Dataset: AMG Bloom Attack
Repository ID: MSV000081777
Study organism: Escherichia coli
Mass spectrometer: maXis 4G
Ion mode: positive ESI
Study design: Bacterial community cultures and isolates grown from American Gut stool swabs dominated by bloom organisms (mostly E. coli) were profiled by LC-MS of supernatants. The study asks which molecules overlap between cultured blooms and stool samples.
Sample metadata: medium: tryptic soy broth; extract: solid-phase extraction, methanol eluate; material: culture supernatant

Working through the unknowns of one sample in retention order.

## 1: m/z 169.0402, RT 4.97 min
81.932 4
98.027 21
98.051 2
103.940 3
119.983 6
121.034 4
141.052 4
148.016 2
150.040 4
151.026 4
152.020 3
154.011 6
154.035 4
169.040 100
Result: Candidate ion formulas, none certain: C8H10O2P+ (17% of fragment height).

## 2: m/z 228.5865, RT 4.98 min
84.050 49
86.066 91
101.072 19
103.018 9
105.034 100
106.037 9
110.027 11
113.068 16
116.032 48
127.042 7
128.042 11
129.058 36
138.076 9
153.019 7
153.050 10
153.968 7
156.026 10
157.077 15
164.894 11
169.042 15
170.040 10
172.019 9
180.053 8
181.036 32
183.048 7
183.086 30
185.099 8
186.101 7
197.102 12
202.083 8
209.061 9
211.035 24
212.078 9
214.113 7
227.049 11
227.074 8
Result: No annotation.

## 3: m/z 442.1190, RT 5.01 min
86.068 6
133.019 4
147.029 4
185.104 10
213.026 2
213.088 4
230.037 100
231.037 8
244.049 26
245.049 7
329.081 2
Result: No annotation.

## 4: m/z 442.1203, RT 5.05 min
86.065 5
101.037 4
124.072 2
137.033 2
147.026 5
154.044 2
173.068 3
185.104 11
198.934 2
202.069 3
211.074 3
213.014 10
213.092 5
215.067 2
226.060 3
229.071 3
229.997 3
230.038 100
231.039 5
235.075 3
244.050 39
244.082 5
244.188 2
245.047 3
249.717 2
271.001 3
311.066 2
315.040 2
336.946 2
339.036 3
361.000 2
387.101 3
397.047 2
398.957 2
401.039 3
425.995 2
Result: No annotation.

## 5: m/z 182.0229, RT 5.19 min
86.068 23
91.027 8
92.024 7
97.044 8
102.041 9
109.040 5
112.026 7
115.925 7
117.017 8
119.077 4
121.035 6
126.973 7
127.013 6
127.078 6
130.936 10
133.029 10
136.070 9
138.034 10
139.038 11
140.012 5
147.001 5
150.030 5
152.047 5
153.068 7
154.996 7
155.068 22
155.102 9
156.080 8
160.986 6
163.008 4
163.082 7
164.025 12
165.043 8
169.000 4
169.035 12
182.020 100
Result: Neutral losses: C2H2O to 140.012, CO2 to 138.034.

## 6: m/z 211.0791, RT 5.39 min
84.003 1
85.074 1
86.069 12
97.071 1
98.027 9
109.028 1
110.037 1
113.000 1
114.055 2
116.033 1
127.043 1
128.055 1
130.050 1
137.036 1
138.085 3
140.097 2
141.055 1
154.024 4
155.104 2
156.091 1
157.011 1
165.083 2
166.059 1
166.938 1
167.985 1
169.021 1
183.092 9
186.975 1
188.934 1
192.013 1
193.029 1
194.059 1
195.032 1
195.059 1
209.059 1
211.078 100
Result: Low-mass fragments fit 116.033 C4H6NO3+, 114.055 C5H8NO2+, 85.074 C4H9N2+.

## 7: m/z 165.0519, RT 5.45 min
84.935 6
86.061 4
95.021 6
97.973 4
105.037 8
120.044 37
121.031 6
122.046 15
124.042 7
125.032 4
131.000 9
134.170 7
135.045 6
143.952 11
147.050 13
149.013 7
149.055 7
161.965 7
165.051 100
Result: Neutral losses: HNCO to 122.046. Low-mass fragments fit 86.061 C4H8NO+.

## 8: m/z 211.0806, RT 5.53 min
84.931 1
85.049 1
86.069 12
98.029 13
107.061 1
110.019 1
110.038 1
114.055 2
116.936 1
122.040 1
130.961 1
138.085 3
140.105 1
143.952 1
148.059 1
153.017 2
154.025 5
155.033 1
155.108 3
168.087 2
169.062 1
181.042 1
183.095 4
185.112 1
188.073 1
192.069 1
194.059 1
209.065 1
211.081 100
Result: Low-mass fragments fit 114.055 C5H8NO2+, 86.069 C3H8N3+.

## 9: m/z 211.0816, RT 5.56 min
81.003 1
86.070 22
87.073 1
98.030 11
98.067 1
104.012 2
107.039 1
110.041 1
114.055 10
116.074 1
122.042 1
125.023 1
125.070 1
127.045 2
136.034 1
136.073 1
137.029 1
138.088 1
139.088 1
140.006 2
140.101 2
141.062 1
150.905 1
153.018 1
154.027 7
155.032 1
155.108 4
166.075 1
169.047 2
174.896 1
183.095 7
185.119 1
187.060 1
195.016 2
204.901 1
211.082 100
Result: Low-mass fragments fit 139.088 C7H11N2O+, 114.055 C5H8NO2+.

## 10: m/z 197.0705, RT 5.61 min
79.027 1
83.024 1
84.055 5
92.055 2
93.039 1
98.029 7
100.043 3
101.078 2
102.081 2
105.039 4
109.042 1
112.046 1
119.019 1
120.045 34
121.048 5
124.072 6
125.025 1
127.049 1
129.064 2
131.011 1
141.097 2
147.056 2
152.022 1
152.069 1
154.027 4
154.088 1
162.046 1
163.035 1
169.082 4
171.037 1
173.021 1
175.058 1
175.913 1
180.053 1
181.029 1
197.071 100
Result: Candidate ion formulas, none certain: C12H9N2O+ (28% of fragment height). If right, neutral C12H8N2O, [M+H]+. Under C12H9N2O+: fragment formulas: 147.056 C8H7N2O+, 120.045 C7H6NO+.

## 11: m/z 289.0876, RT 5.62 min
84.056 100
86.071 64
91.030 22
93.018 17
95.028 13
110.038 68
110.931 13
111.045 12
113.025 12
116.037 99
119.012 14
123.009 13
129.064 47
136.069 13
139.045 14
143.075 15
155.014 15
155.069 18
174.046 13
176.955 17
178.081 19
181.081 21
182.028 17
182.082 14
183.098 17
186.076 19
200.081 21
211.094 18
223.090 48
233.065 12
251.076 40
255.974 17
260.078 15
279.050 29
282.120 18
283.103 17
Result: Low-mass fragments fit 113.025 C5H5O3+, 111.045 C6H7O2+.

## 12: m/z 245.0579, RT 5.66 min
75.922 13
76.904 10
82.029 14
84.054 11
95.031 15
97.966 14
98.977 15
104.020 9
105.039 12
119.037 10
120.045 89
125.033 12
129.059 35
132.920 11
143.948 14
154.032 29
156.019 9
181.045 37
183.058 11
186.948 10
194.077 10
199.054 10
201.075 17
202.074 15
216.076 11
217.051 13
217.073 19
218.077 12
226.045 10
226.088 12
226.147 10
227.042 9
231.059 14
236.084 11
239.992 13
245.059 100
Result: Low-mass fragments fit 82.029 C4H4NO+.

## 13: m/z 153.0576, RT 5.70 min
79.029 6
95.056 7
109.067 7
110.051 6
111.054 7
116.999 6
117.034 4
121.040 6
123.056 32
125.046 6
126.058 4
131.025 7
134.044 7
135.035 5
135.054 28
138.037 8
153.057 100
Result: Neutral losses: HNCO to 110.051, CO2 to 109.067.

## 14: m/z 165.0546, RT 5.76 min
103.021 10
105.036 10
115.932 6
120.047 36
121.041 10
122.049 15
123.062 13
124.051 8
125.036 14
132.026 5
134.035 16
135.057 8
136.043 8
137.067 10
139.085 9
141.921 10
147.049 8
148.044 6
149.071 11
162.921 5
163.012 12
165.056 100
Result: Tentative composition C9H9O3+. This ion alone may not settle the call.

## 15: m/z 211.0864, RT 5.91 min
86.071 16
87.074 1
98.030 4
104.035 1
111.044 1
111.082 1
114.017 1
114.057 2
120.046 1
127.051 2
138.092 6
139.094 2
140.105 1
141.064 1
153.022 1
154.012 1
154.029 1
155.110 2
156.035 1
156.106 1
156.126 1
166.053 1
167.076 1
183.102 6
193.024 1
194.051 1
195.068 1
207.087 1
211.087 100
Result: Low-mass fragments fit 138.092 C8H12NO+.

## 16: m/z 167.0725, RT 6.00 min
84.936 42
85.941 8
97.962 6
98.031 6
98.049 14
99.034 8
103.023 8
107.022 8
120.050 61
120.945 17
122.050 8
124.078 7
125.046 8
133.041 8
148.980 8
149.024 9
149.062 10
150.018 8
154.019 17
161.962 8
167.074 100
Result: Neutral losses: H2O to 149.062, CH3NO to 122.050.
